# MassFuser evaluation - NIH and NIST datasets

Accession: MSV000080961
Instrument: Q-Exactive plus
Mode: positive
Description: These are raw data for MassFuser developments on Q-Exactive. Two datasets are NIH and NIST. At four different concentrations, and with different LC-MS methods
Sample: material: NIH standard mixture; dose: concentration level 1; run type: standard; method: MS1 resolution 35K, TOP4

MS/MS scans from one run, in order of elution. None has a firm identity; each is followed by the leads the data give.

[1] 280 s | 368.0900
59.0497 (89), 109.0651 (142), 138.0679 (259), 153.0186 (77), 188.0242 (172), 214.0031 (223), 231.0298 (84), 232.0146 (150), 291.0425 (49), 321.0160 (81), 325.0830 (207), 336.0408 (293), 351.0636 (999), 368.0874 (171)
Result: Ion formula probably C17H19ClNO6+.
Peak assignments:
59.0497 = C3H7O+
109.0651 = C7H9O+
153.0186 = C7H5O4+
188.0242 = C8H9ClO3+•
214.0031 = C9H7ClO4+•
231.0298 = C12H7O5+
291.0425 = C15H12ClO4+
325.0830 = C16H18ClO5+
336.0408 = C16H13ClO6+•
351.0636 = C17H16ClO6+
368.0874 = C17H19ClNO6+ precursor

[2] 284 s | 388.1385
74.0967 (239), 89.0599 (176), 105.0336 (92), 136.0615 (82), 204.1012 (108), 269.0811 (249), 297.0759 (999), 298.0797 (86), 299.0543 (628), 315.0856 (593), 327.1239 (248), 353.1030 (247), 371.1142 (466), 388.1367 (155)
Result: Ion formula probably C20H22NO7+.
Peak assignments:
74.0967 = C4H12N+
89.0599 = C4H9O2+
105.0336 = C7H5O+
136.0615 = C4H10NO4+
204.1012 = C12H14NO2+
269.0811 = C16H13O4+
297.0759 = C17H13O5+
299.0543 = C16H11O6+
315.0856 = C17H15O6+
327.1239 = C19H19O5+
353.1030 = C20H17O6+
371.1142 = C20H19O7+
388.1367 = C20H22NO7+ precursor

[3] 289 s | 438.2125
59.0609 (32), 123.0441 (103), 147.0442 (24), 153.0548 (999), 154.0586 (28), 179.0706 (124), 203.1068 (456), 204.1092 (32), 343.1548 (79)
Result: Tentatively COc1cc(CCC(CC(O)CCc2ccc(O)c(O)c2)OC(C)=O)cc(O)c1O (C22H28O8, [M+NH4]+). Class: Diarylheptanoids.
Peak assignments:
123.0441 = C7H7O2+
153.0548 = C8H9O3+
179.0706 = C10H11O3+
203.1068 = C13H15O2+
343.1548 = C20H23O5+
Candidates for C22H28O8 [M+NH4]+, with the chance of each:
COc1cc(CCC(CC(O)CCc2ccc(O)c(O)c2)OC(C)=O)cc(O)c1O, p=0.58
COc1cc(CCC(O)CC(CCc2ccc(O)c(O)c2)OC(C)=O)cc(O)c1O, p=0.24
something else, p=0.18

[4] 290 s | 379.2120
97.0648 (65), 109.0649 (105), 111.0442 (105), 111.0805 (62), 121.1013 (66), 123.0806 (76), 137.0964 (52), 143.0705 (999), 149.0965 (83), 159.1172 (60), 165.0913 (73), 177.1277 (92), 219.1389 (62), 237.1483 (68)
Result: Ion formula probably C21H31O6+.
Peak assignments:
97.0648 = C6H9O+
109.0649 = C7H9O+
111.0442 = C6H7O2+
111.0805 = C7H11O+
121.1013 = C9H13+
123.0806 = C8H11O+
137.0964 = C9H13O+
143.0705 = C7H11O3+
149.0965 = C10H13O+
159.1172 = C12H15+
165.0913 = C10H13O2+
177.1277 = C12H17O+
219.1389 = C14H19O2+
237.1483 = C14H21O3+

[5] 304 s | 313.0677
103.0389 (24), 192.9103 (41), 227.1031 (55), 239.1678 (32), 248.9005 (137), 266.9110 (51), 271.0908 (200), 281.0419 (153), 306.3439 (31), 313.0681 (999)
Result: Precursor loses CH4O to 281.0419. By mass alone: 103.0389 C4H7O3+. No formula scored well. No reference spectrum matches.

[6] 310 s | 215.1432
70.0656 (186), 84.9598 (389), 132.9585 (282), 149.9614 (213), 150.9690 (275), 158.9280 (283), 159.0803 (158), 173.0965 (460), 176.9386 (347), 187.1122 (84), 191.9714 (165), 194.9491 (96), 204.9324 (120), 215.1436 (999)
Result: Precursor loses C2H4 to 187.1122, C3H6 to 173.0965, C4H8 to 159.0803. No formula scored well. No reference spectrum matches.

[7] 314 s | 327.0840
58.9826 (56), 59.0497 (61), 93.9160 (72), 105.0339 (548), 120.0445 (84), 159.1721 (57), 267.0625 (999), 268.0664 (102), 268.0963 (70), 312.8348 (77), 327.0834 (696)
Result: Ion formula probably C16H16NaO6+.
Peak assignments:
59.0497 = C3H7O+
105.0339 = C7H5O+
267.0625 = C14H12NaO4+
327.0834 = C16H16NaO6+ precursor

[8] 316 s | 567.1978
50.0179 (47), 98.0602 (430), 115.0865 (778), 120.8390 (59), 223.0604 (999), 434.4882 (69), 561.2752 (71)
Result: By mass alone: 115.0865 C5H11N2O+, 98.0602 C5H8NO+. Candidate ion formulas, none certain: C29H31N2O10+ (72% of fragment height). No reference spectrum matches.

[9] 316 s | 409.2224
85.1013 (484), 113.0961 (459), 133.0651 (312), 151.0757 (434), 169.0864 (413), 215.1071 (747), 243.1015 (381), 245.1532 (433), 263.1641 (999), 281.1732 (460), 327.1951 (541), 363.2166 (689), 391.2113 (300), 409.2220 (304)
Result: C22H33O7+; most likely C22H32O7 as [M+H]+. No structure assigned.
Peak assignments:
85.1013 = C6H13+
113.0961 = C7H13O+
133.0651 = C9H9O+
151.0757 = C9H11O2+
169.0864 = C9H13O3+
215.1071 = C14H15O2+
245.1532 = C16H21O2+
263.1641 = C16H23O3+
327.1951 = C21H27O3+
363.2166 = C21H31O5+
391.2113 = C22H31O6+
409.2220 = C22H33O7+ precursor
Candidates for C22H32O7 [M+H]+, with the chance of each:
Trichodermatide A, CCCCCCC1OC23CCC(O)C4(O)OC5=C(C(=O)C(O)CC5)C(CC1O2)C34, p=0.41
something else, p=0.59

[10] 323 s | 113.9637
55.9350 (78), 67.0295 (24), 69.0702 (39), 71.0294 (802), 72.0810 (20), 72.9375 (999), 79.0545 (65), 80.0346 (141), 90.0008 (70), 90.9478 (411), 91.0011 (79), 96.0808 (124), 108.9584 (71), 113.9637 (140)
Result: Probably not a sample metabolite as such: iron adduct ion, FeC2H4NO+.

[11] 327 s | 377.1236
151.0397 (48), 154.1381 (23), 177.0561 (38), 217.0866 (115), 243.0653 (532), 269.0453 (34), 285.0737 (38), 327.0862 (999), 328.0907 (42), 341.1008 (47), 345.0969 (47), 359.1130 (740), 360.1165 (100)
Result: Tentatively Pseudoplacodiolic acid, COC12CC(=O)C(C(C)=O)C(=O)C1(C)c1c(O)c(C)c(O)c(C(C)=O)c1O2 (C19H20O8, [M+H]+).
Peak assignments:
151.0397 = C8H7O3+
217.0866 = C13H13O3+
243.0653 = C14H11O4+
327.0862 = C18H15O6+
345.0969 = C18H17O7+
359.1130 = C19H19O7+
Candidates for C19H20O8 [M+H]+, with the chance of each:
Pseudoplacodiolic acid, COC12CC(=O)C(C(C)=O)C(=O)C1(C)c1c(O)c(C)c(O)c(C(C)=O)c1O2, p=0.62
Isomycousnine, COC12CC(O)=C(C(C)=O)C(=O)C1(C)c1c(O)c(C(C)=O)c(O)c(C)c1O2, p=0.25
COC(=O)C(C(C)=O)=C(O)Cc1oc2c(C(C)=O)c(O)c(C)c(O)c2c1C, p=0.04
something else, p=0.09

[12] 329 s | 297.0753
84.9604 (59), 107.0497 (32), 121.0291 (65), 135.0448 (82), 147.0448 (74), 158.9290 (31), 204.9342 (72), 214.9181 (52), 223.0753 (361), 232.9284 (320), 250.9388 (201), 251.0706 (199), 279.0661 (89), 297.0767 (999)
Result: Ion formula probably C17H13O5+.
Peak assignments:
107.0497 = C7H7O+
121.0291 = C7H5O2+
135.0448 = C8H7O2+
147.0448 = C9H7O2+
223.0753 = C15H11O2+
251.0706 = C16H11O3+
279.0661 = C17H11O4+
297.0767 = C17H13O5+ precursor
Candidates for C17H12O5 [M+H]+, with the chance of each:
aspulvinone E, O=C1OC(=Cc2ccc(O)cc2)C(O)=C1c1ccc(O)cc1, p=0.31
Gyrocyanin, O=C1C(O)=C(c2ccc(O)cc2)C(=O)C1c1ccc(O)cc1, p=0.04
something else, p=0.65

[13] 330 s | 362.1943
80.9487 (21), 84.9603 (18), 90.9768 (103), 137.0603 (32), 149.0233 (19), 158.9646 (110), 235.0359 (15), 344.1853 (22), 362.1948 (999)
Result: Ion formula probably C18H29NNaO5+. Another ion of the same compound would help confirm this.

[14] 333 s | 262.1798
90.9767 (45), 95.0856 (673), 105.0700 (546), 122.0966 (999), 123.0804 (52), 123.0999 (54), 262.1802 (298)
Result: C16H24NO2+; most likely C16H23NO2 as [M+H]+. No structure assigned.
Peak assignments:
95.0856 = C7H11+
105.0700 = C8H9+
122.0966 = C8H12N+
123.0804 = C8H11O+
262.1802 = C16H24NO2+ precursor

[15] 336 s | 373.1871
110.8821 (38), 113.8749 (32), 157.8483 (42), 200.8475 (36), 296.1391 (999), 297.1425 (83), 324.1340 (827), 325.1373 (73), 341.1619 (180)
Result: C19H25N4O4+; most likely C19H24N4O4 as [M+H]+. No structure assigned.
Peak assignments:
296.1391 = C17H18N3O2+
324.1340 = C18H18N3O3+
341.1619 = C18H21N4O3+
Candidates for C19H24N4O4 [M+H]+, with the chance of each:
COC1(C(C)(C)C)NC(=O)C(CCC(N)=O)n2c1nc1ccccc1c2=O, p=0.08
aurantiomide A, COC1(CC(C)C)N=C(O)C(CCC(N)=O)n2c1nc1ccccc1c2=O, p=0.06
something else, p=0.86
